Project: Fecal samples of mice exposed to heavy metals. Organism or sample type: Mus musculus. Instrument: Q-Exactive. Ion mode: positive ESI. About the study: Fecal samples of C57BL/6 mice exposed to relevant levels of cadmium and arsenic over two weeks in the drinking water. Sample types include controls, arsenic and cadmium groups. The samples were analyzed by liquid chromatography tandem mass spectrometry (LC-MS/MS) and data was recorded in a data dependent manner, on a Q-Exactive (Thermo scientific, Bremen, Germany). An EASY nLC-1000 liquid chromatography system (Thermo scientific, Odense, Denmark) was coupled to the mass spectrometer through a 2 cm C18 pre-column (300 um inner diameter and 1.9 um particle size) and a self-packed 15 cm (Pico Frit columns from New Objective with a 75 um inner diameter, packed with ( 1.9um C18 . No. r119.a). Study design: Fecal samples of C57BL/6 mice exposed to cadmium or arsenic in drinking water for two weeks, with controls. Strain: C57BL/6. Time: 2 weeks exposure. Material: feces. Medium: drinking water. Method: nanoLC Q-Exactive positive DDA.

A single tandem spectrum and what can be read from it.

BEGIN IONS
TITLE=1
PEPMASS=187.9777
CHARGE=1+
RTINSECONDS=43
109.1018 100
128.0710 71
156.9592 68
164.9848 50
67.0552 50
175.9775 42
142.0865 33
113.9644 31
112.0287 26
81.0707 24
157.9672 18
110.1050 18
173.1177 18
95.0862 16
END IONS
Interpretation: Mass differences fit CH2O to 157.9672. No confident formula. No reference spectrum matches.
